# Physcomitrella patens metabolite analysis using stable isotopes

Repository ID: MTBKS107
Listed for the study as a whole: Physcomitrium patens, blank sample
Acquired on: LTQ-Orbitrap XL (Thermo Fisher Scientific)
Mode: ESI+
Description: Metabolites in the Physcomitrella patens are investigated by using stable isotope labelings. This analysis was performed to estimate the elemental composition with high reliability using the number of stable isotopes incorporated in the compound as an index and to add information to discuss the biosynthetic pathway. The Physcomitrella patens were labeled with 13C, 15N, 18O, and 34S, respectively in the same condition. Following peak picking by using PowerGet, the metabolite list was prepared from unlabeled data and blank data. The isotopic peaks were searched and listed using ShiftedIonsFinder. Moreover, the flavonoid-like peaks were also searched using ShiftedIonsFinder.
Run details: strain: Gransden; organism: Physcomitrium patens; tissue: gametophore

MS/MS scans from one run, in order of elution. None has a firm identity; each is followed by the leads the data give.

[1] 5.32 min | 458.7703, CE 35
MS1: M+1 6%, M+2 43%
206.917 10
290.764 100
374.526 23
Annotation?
Reads as inorganic or metal-containing ion. A better scan would help confirm this.

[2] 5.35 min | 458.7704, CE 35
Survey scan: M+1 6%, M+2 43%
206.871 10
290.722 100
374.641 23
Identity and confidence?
Reads as inorganic or metal-containing ion. A better scan would help confirm this.

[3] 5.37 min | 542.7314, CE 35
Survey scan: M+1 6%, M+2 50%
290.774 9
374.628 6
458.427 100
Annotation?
Reads as inorganic or metal-containing ion. A better scan would help confirm this.

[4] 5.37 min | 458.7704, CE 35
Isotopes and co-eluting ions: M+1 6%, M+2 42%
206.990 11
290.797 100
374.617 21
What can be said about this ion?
Reads as inorganic or metal-containing ion. A better scan would help confirm this.

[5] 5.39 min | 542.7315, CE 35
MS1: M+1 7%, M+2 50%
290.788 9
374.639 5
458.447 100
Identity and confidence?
Reads as inorganic or metal-containing ion. A better scan would help confirm this.

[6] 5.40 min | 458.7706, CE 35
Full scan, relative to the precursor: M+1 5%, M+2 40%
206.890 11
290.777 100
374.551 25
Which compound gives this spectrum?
Reads as inorganic or metal-containing ion. A better scan would help confirm this.

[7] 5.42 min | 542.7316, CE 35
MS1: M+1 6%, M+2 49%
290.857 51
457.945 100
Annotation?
Reads as inorganic or metal-containing ion. A better scan would help confirm this.

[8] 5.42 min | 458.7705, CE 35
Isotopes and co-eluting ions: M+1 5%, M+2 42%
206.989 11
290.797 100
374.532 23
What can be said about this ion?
Reads as inorganic or metal-containing ion. A better scan would help confirm this.

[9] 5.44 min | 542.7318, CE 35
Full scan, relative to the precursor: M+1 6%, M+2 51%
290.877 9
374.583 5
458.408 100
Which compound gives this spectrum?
Reads as inorganic or metal-containing ion. A better scan would help confirm this.

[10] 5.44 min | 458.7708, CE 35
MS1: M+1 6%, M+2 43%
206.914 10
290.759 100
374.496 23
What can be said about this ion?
Reads as inorganic or metal-containing ion. A better scan would help confirm this.

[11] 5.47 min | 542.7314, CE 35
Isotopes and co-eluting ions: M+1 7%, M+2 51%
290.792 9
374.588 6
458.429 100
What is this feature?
Reads as inorganic or metal-containing ion. A better scan would help confirm this.

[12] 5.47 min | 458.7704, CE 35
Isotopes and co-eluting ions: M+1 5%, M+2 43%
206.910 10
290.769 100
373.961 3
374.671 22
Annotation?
Reads as inorganic or metal-containing ion. A better scan would help confirm this.

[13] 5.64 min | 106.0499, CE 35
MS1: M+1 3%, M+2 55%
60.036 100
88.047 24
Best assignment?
The ion is C3H8NO3+. A better scan would help confirm this. Some main peaks are unassigned, so the spectrum may be mixed.

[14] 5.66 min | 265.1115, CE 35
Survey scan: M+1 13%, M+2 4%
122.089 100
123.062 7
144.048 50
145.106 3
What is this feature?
The ion is C12H17N4OS+. A better scan would help confirm this.

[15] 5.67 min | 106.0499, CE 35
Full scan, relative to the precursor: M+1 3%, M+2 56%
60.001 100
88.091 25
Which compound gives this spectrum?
The ion is C3H8NO3+. A better scan would help confirm this. Some main peaks are unassigned, so the spectrum may be mixed.

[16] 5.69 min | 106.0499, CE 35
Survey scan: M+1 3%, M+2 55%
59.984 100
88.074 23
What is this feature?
The ion is C3H8NO3+. A better scan would help confirm this.

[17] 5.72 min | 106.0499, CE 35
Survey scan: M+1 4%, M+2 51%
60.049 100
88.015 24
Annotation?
The ion is C3H8NO3+. A better scan would help confirm this. Some main peaks are unassigned, so the spectrum may be mixed.

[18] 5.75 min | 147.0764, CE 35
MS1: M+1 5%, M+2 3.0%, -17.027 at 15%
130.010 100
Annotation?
The ion is C5H11N2O3+. A better scan would help confirm this. Some main peaks are unassigned, so the spectrum may be mixed.

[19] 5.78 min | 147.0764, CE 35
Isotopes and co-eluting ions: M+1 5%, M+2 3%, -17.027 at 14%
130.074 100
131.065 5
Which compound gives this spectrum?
The ion is C5H11N2O3+.

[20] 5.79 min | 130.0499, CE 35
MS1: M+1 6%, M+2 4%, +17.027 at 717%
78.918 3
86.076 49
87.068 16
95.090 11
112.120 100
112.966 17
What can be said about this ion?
Best ion formula, uncertain: C5H8NO3+. Some main peaks are unassigned, so the spectrum may be mixed.

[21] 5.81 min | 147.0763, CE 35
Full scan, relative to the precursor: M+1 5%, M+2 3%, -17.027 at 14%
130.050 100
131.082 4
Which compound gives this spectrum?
Best ion formula, uncertain: C5H11N2O3+. A better scan would help confirm this.

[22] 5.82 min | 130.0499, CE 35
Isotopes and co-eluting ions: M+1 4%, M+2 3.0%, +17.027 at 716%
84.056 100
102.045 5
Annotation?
Best ion formula, uncertain: C5H8NO3+.
